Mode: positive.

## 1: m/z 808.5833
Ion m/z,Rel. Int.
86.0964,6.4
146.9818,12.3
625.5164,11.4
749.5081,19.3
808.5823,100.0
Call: Likely the lipid PC 36:2 (C44H84NO8P, [M+Na]+). Confidence 0.78.
Assigned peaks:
86.0964 C5H12N+
146.9818 C2H5NaO4P+
749.5081 C41H75NaO8P+
808.5823 precursor

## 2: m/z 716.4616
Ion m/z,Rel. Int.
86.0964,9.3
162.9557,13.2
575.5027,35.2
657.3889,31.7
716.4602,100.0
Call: A weak lead: PC 28:0, C36H72NO8P, [M+K]+. A better scan would help confirm this. Confidence 0.58.
Assigned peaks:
86.0964 C5H12N+
162.9557 C2H5KO4P+
657.3889 C33H63KO8P+
716.4602 precursor

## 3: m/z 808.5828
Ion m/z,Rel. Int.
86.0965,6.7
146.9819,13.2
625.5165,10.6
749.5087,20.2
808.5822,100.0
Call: Likely the lipid PC 36:2 (C44H84NO8P, [M+Na]+). Confidence 0.82.
Assigned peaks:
86.0965 C5H12N+
146.9819 C2H5NaO4P+
749.5087 C41H75NaO8P+
808.5822 precursor

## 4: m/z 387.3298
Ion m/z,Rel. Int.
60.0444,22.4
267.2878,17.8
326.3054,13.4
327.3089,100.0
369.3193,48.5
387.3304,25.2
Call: Composition C22H44NO4+; not identified further. What was isolated is the M+1 isotope of that ion.

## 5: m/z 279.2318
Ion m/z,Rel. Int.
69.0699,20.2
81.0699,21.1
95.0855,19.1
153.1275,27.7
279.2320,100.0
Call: Best ion formula, uncertain: C18H31O2+. Confidence 0.70.
Assigned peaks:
69.0699 C5H9+
81.0699 C6H9+
95.0855 C7H11+
153.1275 C10H17O+
279.2320 precursor

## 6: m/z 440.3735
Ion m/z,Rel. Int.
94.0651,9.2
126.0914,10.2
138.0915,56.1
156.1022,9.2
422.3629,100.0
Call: Best ion formula, uncertain: C26H50NO4+. Confidence 0.88.
Assigned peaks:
94.0651 C6H8N+
126.0914 C7H12NO+
138.0915 C8H12NO+
156.1022 C8H14NO2+
422.3629 C26H48NO3+

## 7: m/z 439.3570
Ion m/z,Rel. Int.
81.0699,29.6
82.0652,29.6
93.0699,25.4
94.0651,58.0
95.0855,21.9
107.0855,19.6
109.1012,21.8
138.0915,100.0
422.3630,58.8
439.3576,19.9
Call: Composition C30H47O2+; not identified further. A better scan would help confirm this. Some main peaks are unassigned, so the spectrum may be mixed.

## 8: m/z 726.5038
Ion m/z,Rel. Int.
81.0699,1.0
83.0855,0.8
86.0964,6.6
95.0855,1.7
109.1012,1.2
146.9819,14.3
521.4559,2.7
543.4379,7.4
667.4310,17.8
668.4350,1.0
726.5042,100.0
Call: Likely the lipid PC 30:1 (C38H74NO8P, [M+Na]+). Confidence 0.88.
Assigned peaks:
81.0699 C6H9+
83.0855 C6H11+
86.0964 C5H12N+
95.0855 C7H11+
109.1012 C8H13+
146.9819 C2H5NaO4P+
521.4559 C33H61O4+
543.4379 C33H60NaO4+
667.4310 C35H65NaO8P+
726.5042 precursor

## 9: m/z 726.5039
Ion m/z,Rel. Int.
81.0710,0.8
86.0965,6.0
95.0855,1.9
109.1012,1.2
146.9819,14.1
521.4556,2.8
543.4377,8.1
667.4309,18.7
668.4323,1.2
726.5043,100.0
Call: Likely the lipid PC 30:1 (C38H74NO8P, [M+Na]+). Confidence 0.88.
Assigned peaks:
86.0965 C5H12N+
95.0855 C7H11+
109.1012 C8H13+
146.9819 C2H5NaO4P+
521.4556 C33H61O4+
543.4377 C33H60NaO4+
667.4309 C35H65NaO8P+
726.5043 precursor

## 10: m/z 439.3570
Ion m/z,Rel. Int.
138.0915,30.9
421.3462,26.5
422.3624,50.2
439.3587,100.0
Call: Composition C30H47O2+; not identified further. A better scan would help confirm this.

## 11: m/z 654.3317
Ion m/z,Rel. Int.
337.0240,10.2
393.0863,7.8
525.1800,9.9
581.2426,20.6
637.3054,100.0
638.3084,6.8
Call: Tentatively CC(C)(C)c1ccc(OP2(=O)OCC3(CO2)COP(=O)(Oc2ccc(C(C)(C)C)cc2C(C)(C)C)OC3)c(C(C)(C)C)c1 (C33H50O8P2, [M+NH4]+). Confidence 0.63.
Chance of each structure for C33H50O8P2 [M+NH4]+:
CC(C)(C)c1ccc(OP2(=O)OCC3(CO2)COP(=O)(Oc2ccc(C(C)(C)C)cc2C(C)(C)C)OC3)c(C(C)(C)C)c1, p=0.63
not listed, p=0.37
Assigned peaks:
337.0240 C11H15O8P2+
393.0863 C15H23O8P2+
525.1800 C25H35O8P2+
581.2426 C29H43O8P2+
637.3054 C33H51O8P2+

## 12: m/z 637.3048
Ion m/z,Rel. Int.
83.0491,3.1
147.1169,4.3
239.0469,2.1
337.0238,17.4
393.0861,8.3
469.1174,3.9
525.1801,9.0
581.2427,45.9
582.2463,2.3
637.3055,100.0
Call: Best ion formula, uncertain: C33H51O8P2+. Confidence 0.58.
Chance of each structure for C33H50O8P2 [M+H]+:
CC(C)(C)c1ccc(OP2(=O)OCC3(CO2)COP(=O)(Oc2ccc(C(C)(C)C)cc2C(C)(C)C)OC3)c(C(C)(C)C)c1, p=0.47
not listed, p=0.53
Assigned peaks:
83.0491 C5H7O+
147.1169 C11H15+
239.0469 C11H12O4P+
337.0238 C11H15O8P2+
393.0861 C15H23O8P2+
469.1174 C21H27O8P2+
525.1801 C25H35O8P2+
581.2427 C29H43O8P2+
637.3055 precursor

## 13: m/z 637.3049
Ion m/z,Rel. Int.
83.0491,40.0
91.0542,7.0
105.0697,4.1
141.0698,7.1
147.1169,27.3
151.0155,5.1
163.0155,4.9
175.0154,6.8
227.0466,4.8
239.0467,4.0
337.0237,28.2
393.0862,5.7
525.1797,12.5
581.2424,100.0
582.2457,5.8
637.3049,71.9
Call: Best ion formula, uncertain: C33H51O8P2+. Confidence 0.66.
Chance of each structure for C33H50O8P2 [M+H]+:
CC(C)(C)c1ccc(OP2(=O)OCC3(CO2)COP(=O)(Oc2ccc(C(C)(C)C)cc2C(C)(C)C)OC3)c(C(C)(C)C)c1, p=0.49
not listed, p=0.51
Assigned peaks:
83.0491 C5H7O+
91.0542 C7H7+
105.0697 C8H9+
141.0698 C11H9+
147.1169 C11H15+
151.0155 C4H8O4P+
163.0155 C5H8O4P+
175.0154 C6H8O4P+
227.0466 C10H12O4P+
239.0467 C11H12O4P+
337.0237 C11H15O8P2+
393.0862 C15H23O8P2+
525.1797 C25H35O8P2+
581.2424 C29H43O8P2+
637.3049 precursor

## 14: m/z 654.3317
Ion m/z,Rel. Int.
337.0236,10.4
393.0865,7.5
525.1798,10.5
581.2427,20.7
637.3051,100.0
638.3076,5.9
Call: Tentatively CC(C)(C)c1ccc(OP2(=O)OCC3(CO2)COP(=O)(Oc2ccc(C(C)(C)C)cc2C(C)(C)C)OC3)c(C(C)(C)C)c1 (C33H50O8P2, [M+NH4]+). Confidence 0.63.
Chance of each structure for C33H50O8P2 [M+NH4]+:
CC(C)(C)c1ccc(OP2(=O)OCC3(CO2)COP(=O)(Oc2ccc(C(C)(C)C)cc2C(C)(C)C)OC3)c(C(C)(C)C)c1, p=0.63
not listed, p=0.37
Assigned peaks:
337.0236 C11H15O8P2+
393.0865 C15H23O8P2+
525.1798 C25H35O8P2+
581.2427 C29H43O8P2+
637.3051 C33H51O8P2+

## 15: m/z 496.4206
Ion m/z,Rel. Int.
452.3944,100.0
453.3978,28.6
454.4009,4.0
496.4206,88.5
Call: Composition C26H58NO7+; not identified further. A better scan would help confirm this.

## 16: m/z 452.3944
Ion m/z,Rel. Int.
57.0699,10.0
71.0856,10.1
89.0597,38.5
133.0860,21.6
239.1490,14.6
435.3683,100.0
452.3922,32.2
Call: Tentatively CCCCCCCCCCCCCCOCCOCCOCCOCCOCCO or a related isomer (C24H50O6, [M+NH4]+). Class: Organooxygen compounds. Confidence 0.51.
Chance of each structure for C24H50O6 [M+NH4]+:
CCCCCCCCCCCCCCOCCOCCOCCOCCOCCO, p=0.51
not listed, p=0.49
Assigned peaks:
57.0699 C4H9+
71.0856 C5H11+
239.1490 C10H23O6+
435.3683 C24H51O6+
452.3922 precursor
